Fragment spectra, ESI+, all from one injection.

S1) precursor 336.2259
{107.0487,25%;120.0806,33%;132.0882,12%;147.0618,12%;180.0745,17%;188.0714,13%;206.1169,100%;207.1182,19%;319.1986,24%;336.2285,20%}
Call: Tentative formulas, best first: C18H30N3O3+ 0.60. If right, neutral C18H29N3O3, [M+H]+. If C18H30N3O3+: fragment formulas: 319.1986 C18H27N2O3+, 206.1169 C12H16NO2+, 120.0806 C8H10N+, 107.0487 C7H7O+. Losses from the precursor: NH3 to 319.1986. tR 139 s.

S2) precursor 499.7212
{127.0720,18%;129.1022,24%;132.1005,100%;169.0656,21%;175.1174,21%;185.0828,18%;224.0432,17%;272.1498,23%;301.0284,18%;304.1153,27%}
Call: Low-mass fragments fit 129.1022 C6H13N2O+. tR 133 s.

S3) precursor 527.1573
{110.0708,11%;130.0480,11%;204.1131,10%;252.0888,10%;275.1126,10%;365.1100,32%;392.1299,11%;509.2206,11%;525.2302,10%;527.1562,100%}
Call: Ion formula probably C18H32NaO16+. This scan alone may not settle the call. tR 45 s.

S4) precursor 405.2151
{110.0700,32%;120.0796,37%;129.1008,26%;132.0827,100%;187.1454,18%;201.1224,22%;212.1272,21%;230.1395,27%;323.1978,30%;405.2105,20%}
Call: Low-mass fragments fit 120.0796 C8H10N+, 110.0700 C5H8N3+. tR 157 s.

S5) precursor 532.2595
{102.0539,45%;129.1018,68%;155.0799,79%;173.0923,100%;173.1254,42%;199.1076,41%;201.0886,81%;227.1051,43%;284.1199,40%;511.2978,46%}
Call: Low-mass fragments fit 102.0539 C4H8NO2+. tR 163 s.

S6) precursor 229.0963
{115.0533,7% C9H7+ (loss of C4H6N2O2);130.0624,10%;143.0707,10%;146.0582,18%;154.0639,9% C11H8N+ (loss of C2H5NO2);158.0944,30%;168.0792,9% C12H10N+ (loss of CH3NO2);183.0898,100% C12H11N2+ (loss of CH2O2);184.0958,7%;229.0978,7% precursor}
Call: Ion formula probably C13H13N2O2+. tR 159 s.

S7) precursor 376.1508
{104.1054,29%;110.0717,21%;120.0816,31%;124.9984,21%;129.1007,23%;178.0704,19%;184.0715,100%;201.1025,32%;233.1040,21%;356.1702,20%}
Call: No annotation. tR 138 s.

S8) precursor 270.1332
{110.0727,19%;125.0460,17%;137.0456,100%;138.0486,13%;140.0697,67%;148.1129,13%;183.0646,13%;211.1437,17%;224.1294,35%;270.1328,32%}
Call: Not annotated. tR 54 s.

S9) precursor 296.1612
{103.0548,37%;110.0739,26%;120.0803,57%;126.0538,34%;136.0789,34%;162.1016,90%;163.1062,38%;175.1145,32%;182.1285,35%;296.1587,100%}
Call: Tentative formulas, best first: C14H22N3O4+ 0.12. Low-mass fragments fit 162.1016 C9H12N3+, 120.0803 C8H10N+. tR 156 s.

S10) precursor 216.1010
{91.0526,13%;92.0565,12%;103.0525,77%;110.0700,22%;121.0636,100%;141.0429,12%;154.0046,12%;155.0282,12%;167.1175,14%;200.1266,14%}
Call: Ion formula probably C13H14NO2+. Some main peaks are unassigned, so the spectrum may be mixed. tR 47 s.

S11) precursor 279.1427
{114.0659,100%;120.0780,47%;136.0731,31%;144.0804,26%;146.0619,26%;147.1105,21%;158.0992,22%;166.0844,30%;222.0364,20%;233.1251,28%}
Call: No confident match or formula. tR 90 s.

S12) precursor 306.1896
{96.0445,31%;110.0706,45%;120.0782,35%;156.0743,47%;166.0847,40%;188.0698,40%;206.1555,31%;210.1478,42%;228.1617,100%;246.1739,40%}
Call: Low-mass fragments fit 110.0706 C5H8N3+, 96.0445 C5H6NO+. tR 160 s.

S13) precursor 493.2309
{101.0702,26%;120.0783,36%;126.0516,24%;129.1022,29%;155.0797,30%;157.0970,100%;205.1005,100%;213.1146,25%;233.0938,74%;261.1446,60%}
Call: Low-mass fragments fit 129.1022 C6H13N2O+, 101.0702 C4H9N2O+. tR 155 s.

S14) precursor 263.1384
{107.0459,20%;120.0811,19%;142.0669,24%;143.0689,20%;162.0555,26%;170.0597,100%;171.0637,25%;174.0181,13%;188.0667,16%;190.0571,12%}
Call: Ion formula probably C14H19N2O3+. tR 113 s.

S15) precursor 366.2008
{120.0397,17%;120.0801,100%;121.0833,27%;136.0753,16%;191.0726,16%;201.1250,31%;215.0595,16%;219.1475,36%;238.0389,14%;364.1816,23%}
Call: Low-mass fragments fit 136.0753 C8H10NO+, 120.0801 C8H10N+. tR 115 s.

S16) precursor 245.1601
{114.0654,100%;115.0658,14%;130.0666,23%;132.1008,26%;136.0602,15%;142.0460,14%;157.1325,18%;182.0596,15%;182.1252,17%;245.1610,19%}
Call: Tentative formulas, best first: C10H21N4O3+ 0.73. If right, neutral C10H20N4O3, [M+H]+. If C10H21N4O3+: fragments: 157.1325 C8H17N2O+, 132.1008 C6H14NO2+, 114.0654 C4H8N3O+. tR 66 s.

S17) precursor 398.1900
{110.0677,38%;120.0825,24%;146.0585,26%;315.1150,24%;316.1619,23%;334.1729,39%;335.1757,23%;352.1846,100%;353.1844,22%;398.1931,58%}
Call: Losses from the precursor: CH2O2 to 352.1846, CH2O2 + H2O to 334.1729. tR 162 s.

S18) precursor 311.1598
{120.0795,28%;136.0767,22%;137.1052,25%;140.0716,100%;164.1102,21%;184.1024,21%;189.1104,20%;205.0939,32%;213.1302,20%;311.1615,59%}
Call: Low-mass fragments fit 120.0795 C8H10N+. tR 45 s.

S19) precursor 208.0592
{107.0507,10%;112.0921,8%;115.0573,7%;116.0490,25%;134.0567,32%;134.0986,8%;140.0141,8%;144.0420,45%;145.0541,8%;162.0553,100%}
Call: Ion formula probably C10H10NO4+. tR 141 s.

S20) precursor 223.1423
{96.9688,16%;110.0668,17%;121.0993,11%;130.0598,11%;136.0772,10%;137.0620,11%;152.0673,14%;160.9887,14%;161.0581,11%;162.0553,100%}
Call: No confident match or formula. tR 91 s.

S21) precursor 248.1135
{120.0821,16%;202.0711,25% C9H8N5O+ (loss of C2H6O);203.0805,16%;214.0711,22% C10H8N5O+ (loss of CH6O);215.0802,78% C10H9N5O+•;216.0831,19%;217.0946,36% C10H11N5O+•;218.1001,20%;230.1027,100% C11H12N5O+ (loss of H2O);248.1132,96% precursor}
Call: Ion formula probably C11H14N5O2+. tR 44 s.

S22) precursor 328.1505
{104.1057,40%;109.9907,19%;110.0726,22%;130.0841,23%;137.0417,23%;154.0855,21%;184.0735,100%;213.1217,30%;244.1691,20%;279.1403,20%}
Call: Low-mass fragments fit 104.1057 C5H14NO+. tR 40 s.

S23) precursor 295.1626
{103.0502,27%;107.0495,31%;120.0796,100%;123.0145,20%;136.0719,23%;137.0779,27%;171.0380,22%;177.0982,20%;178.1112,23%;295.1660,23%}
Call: Low-mass fragments fit 120.0796 C8H10N+. tR 127 s.

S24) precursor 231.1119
{130.0642,29% C9H8N+ (loss of C4H7NO2);143.0716,54% C10H9N+•;144.0790,15%;146.0583,13%;156.0800,17% C11H10N+ (loss of C2H5NO2);158.0956,100% C11H12N+ (loss of C2H3NO2);167.0744,18%;168.0804,32% C12H10N+ (loss of CH5NO2);188.0722,18%;215.0829,12%}
Call: C13H15N2O2+; most likely C13H14N2O2 as [M+H]+. No structure assigned. This scan alone may not settle the call. tR 124 s.
Chance of each structure for C13H14N2O2 [M+H]+: Tetrahydroharman-3-carboxylic acid, CC1NC(C(=O)O)Cc2c1[nH]c1ccccc21 18%; other 82%

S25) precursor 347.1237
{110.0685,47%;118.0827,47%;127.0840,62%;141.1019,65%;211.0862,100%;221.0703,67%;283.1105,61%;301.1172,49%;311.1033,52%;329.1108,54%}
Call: C17H19N2O6+; most likely C17H18N2O6 as [M+H]+. No structure assigned. tR 144 s.

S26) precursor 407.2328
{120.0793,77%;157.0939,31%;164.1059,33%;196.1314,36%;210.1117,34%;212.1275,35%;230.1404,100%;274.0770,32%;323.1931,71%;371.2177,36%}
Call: No confident match or formula. tR 145 s.

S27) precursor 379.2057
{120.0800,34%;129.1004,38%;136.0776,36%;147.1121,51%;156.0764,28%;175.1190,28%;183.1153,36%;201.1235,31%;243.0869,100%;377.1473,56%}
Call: Low-mass fragments fit 147.1121 C6H15N2O2+, 120.0800 C8H10N+. tR 164 s.

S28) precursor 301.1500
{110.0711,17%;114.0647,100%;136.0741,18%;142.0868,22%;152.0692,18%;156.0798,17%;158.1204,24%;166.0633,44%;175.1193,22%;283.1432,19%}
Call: Unassigned. tR 72 s.

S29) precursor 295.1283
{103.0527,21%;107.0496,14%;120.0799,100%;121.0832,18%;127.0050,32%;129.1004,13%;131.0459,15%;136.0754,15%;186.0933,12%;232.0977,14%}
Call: C14H19N2O5+; most likely C14H18N2O5 as [M+H]+. No structure assigned. tR 74 s.

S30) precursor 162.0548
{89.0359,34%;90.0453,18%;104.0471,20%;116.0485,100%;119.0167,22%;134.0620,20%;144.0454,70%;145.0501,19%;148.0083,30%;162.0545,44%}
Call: Ion formula C9H8NO2+; adduct and structure open. May be an in-source fragment. Some main peaks are unassigned, so the spectrum may be mixed. tR 102 s.

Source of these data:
Species: Mus musculus
Mass spectrometer: maXis
Preparation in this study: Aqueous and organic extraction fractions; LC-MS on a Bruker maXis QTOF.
Run details: extract: aqueous
Project: Mouse dataset
